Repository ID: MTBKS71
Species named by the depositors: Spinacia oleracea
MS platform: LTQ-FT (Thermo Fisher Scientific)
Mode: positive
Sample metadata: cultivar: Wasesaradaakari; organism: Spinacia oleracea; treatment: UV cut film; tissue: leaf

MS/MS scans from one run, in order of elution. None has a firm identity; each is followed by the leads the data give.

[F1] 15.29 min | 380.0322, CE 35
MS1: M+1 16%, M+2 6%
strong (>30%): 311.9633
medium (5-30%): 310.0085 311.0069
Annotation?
Likely inorganic or metal-containing ion. This scan alone may not settle the call. Estimated probability 0.78.

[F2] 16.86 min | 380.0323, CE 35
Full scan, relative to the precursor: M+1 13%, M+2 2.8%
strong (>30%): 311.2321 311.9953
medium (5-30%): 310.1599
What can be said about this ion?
Likely inorganic or metal-containing ion. This scan alone may not settle the call. Estimated probability 0.78.

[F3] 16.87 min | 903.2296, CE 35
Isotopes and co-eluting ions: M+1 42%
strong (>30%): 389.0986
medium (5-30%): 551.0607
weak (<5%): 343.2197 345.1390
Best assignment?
Best ion formula, uncertain: C40H43N2O22+. Estimated probability 0.62.

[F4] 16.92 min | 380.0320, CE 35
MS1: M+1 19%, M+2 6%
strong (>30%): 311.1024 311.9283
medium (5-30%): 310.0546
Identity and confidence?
Likely inorganic or metal-containing ion. This scan alone may not settle the call. Estimated probability 0.78.

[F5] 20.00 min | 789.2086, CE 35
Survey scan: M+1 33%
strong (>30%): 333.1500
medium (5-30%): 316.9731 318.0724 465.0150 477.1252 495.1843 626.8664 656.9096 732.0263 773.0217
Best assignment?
Best ion formula, uncertain: C33H41O22+. Estimated probability 0.54.
Peaks: 333.1500 C22H21O3+ | 465.0150 C15H13O17+ | 477.1252 C19H25O14+

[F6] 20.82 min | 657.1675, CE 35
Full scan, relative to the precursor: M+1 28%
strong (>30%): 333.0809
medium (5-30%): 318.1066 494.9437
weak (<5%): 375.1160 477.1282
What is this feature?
[M+H]+ of C28H32O18; a weak lead is Patuletin 3-gentiobioside, COc1c(O)cc2oc(-c3ccc(O)c(O)c3)c(OC3OC(COC4OC(CO)C(O)C(O)C4O)C(O)C(O)C3O)c(=O)c2c1O or something close to it. This scan alone may not settle the call. Estimated probability 0.67.
Candidates for C28H32O18 [M+H]+, with the chance of each: 24% Patuletin 3-gentiobioside, COc1c(O)cc2oc(-c3ccc(O)c(O)c3)c(OC3OC(COC4OC(CO)C(O)C(O)C4O)C(O)C(O)C3O)c(=O)c2c1O | 76% something else
Peaks: 333.0809 C13H17O10+

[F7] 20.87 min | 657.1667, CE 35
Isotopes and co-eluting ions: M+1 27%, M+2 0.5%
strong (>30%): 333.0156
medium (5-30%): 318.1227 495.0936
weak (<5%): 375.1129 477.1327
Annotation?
Best ion formula, uncertain: C28H33O18+. This scan alone may not settle the call. Estimated probability 0.77.

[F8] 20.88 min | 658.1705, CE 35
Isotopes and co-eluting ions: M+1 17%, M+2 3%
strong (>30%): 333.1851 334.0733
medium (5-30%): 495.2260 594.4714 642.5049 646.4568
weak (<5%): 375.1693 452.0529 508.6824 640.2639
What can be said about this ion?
Best ion formula, uncertain: C28H33O18+. What was isolated is the M+1 isotope of that ion. Estimated probability 0.76.

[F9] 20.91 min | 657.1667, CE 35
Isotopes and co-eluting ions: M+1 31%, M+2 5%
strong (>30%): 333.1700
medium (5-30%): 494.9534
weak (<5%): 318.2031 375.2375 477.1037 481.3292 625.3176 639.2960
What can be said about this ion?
Best ion formula, uncertain: C28H33O18+. This scan alone may not settle the call. Estimated probability 0.77.
Peaks: 333.1700 C19H25O5+

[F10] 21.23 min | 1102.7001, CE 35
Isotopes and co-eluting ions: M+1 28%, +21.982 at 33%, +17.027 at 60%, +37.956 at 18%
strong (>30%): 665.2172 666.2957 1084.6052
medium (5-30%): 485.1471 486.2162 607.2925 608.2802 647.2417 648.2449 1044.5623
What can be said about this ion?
[M+H]+ of C60H92N8O11; a weak lead is Aureobasidin A, CCC(C)C1NC(=O)C2CCCN2C(=O)C(Cc2ccccc2)N(C)C(=O)C(Cc2ccccc2)NC(=O)C(C(C)C)N(C)C(=O)C(C(C)CC)OC(=O)C(C(C)(C)O)N(C)C(=O)C(CC(C)C)NC(=O)C(C(C)C)N(C)C1=O or something close to it. What was isolated is the M+1 isotope of that ion. Estimated probability 0.52.

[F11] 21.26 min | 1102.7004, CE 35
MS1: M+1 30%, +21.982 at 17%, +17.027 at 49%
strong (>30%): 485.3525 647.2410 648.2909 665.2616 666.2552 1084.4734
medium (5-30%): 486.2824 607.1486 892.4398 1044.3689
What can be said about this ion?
[M+H]+ of C60H92N8O11; a weak lead is Aureobasidin A, CCC(C)C1NC(=O)C2CCCN2C(=O)C(Cc2ccccc2)N(C)C(=O)C(Cc2ccccc2)NC(=O)C(C(C)C)N(C)C(=O)C(C(C)CC)OC(=O)C(C(C)(C)O)N(C)C(=O)C(CC(C)C)NC(=O)C(C(C)C)N(C)C1=O or something close to it. What was isolated is the M+1 isotope of that ion. Estimated probability 0.52.

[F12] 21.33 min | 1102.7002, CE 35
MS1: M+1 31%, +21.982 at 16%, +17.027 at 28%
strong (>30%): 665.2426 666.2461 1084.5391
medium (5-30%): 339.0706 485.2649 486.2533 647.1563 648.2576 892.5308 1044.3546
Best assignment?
[M+H]+ of C60H92N8O11; a weak lead is Aureobasidin A, CCC(C)C1NC(=O)C2CCCN2C(=O)C(Cc2ccccc2)N(C)C(=O)C(Cc2ccccc2)NC(=O)C(C(C)C)N(C)C(=O)C(C(C)CC)OC(=O)C(C(C)(C)O)N(C)C(=O)C(CC(C)C)NC(=O)C(C(C)C)N(C)C1=O or something close to it. What was isolated is the M+1 isotope of that ion. Estimated probability 0.52.

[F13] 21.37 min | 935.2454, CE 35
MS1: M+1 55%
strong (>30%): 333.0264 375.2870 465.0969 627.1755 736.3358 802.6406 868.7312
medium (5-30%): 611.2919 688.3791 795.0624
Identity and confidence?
Best ion formula, uncertain: C42H47O24+. Estimated probability 0.57.
Candidates for C42H46O24 [M+H]+, with the chance of each: 18% COc1cc(C=CC(=O)OCC2OC(OC3C(Oc4c(-c5ccc(O)c(O)c5)oc5cc(OC6OC(CO)C(O)C(O)C6O)cc(O)c5c4=O)OCC(O)C3O)C(O)C(O)C2O)ccc1O | 5% COc1cc(C=CC(=O)OC2C(OC3C(Oc4c(-c5ccc(O)c(O)c5)oc5cc(OC6OC(CO)C(O)C(O)C6O)cc(O)c5c4=O)OC(CO)C(O)C3O)OCC(O)C2O)ccc1O | 77% something else
Peaks: 333.0264 C15H9O9+ | 465.0969 C28H17O7+

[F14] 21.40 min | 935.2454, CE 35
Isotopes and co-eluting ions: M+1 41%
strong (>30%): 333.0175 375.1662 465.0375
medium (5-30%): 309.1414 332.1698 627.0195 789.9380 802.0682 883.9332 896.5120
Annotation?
Best ion formula, uncertain: C42H47O24+. This scan alone may not settle the call. Estimated probability 0.74.
Peaks: 375.1662 C17H27O9+ | 627.0195 C27H15O18+

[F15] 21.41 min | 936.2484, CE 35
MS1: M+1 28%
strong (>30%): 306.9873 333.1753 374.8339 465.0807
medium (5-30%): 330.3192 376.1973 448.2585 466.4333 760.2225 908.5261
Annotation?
Best ion formula, uncertain: C42H47O24+. What was isolated is the M+1 isotope of that ion. Estimated probability 0.74.

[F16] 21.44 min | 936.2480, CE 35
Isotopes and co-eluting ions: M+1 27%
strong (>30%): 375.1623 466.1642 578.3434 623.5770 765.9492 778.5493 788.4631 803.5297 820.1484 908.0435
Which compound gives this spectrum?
Best ion formula, uncertain: C42H47O24+. What was isolated is the M+1 isotope of that ion.

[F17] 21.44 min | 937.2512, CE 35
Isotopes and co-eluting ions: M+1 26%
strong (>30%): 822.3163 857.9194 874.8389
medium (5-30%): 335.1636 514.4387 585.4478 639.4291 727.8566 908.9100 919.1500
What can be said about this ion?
Best ion formula, uncertain: C42H47O24+. What was isolated is the M+2 isotope of that ion.

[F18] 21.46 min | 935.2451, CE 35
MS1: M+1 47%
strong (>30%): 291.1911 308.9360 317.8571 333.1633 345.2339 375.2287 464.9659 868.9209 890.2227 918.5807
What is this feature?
Best ion formula, uncertain: C42H47O24+. This scan alone may not settle the call. Some main peaks are unassigned, so the spectrum may be mixed.

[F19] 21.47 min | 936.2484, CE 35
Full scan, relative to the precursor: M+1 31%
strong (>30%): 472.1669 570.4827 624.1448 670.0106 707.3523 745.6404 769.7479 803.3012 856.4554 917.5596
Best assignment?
Best ion formula, uncertain: C42H47O24+. What was isolated is the M+1 isotope of that ion.

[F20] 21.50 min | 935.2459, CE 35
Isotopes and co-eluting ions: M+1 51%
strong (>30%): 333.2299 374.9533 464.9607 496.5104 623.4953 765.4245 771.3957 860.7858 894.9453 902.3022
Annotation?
Best ion formula, uncertain: C42H47O24+. This scan alone may not settle the call. Some main peaks are unassigned, so the spectrum may be mixed.

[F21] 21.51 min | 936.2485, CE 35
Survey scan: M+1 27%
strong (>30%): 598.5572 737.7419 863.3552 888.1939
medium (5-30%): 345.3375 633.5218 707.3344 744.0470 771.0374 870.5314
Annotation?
Best ion formula, uncertain: C42H47O24+. What was isolated is the M+1 isotope of that ion.

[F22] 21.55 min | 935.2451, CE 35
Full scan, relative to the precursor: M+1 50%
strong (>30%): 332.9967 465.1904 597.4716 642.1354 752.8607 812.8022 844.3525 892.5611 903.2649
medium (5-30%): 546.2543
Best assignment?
Best ion formula, uncertain: C42H47O24+. This scan alone may not settle the call. Some main peaks are unassigned, so the spectrum may be mixed.

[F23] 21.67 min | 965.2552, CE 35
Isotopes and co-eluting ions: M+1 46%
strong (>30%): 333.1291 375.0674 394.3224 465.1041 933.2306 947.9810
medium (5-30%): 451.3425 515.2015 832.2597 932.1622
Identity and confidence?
Best ion formula, uncertain: C43H49O25+.

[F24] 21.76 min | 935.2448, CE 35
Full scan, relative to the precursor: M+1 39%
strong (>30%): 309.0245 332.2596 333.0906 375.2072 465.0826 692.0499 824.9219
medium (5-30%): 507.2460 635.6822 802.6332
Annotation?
Best ion formula, uncertain: C42H47O24+. Estimated probability 0.57.
Peaks: 309.0245 C13H9O9+ | 333.0906 C24H13O2+ | 375.2072 C29H27+ | 465.0826 C24H17O10+

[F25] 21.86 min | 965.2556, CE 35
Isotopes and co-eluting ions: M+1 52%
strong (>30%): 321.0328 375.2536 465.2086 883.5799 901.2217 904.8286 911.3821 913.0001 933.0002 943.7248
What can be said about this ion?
Best ion formula, uncertain: C43H49O25+. This scan alone may not settle the call. Some main peaks are unassigned, so the spectrum may be mixed.

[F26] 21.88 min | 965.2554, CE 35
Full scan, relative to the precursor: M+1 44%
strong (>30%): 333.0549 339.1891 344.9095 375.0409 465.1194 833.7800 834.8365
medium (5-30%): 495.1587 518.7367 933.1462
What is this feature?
Best ion formula, uncertain: C43H49O25+. This scan alone may not settle the call. Some main peaks are unassigned, so the spectrum may be mixed.

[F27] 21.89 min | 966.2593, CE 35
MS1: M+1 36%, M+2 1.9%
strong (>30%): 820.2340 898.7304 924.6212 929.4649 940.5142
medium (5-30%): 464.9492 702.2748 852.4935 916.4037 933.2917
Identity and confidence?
Best ion formula, uncertain: C43H49O25+. What was isolated is the M+1 isotope of that ion.

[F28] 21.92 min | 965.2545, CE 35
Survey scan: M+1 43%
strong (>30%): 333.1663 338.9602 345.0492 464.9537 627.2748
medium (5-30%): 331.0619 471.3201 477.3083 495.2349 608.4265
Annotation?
Best ion formula, uncertain: C43H49O25+. This scan alone may not settle the call. Estimated probability 0.72.
Candidates for C43H48O25 [M+H]+, with the chance of each: 12% COc1cc(C=CC(=O)OC2C(OCC3OC(Oc4c(-c5ccc(O)c(O)c5)oc5cc(O)c(OC)c(O)c5c4=O)C(OC4OCC(O)(CO)C4O)C(O)C3O)OC(CO)C(O)C2O)ccc1O | 88% something else
Peaks: 331.0619 C20H11O5+

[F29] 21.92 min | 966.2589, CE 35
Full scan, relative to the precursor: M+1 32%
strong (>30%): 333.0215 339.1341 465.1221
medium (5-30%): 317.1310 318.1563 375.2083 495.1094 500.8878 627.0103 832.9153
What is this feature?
Best ion formula, uncertain: C43H49O25+. What was isolated is the M+1 isotope of that ion. Estimated probability 0.72.

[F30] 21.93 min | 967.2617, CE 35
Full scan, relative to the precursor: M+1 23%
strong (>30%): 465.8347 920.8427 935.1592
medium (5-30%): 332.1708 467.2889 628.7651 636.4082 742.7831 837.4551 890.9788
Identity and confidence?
Best ion formula, uncertain: C43H49O25+. What was isolated is the M+2 isotope of that ion.

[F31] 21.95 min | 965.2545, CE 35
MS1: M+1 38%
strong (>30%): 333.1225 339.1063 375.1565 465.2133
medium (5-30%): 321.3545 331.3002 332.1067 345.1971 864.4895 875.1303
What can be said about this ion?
Likely formula C43H48O25 ([M+H]+, ion C43H49O25+). Estimated probability 0.74.
Candidates for C43H48O25 [M+H]+, with the chance of each: 19% COc1cc(C=CC(=O)OC2C(OCC3OC(Oc4c(-c5ccc(O)c(O)c5)oc5cc(O)c(OC)c(O)c5c4=O)C(OC4OCC(O)(CO)C4O)C(O)C3O)OC(CO)C(O)C2O)ccc1O | 81% something else
Peaks: 331.3002 C23H39O+ | 339.1063 C16H19O8+ | 375.1565 C24H23O4+

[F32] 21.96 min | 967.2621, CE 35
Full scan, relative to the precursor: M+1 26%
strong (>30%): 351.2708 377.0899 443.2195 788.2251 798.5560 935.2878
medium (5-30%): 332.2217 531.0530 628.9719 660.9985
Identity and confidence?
Best ion formula, uncertain: C43H49O25+. What was isolated is the M+2 isotope of that ion. Estimated probability 0.71.

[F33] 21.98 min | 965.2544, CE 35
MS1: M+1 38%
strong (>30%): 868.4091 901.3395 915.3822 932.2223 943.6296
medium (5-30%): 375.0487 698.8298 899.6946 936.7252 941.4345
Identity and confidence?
Best ion formula, uncertain: C43H49O25+. This scan alone may not settle the call. Some main peaks are unassigned, so the spectrum may be mixed.

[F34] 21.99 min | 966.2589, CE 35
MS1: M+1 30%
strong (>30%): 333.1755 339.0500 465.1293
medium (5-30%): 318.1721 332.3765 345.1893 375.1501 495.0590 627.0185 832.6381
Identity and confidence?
Best ion formula, uncertain: C43H49O25+. What was isolated is the M+1 isotope of that ion. Estimated probability 0.72.
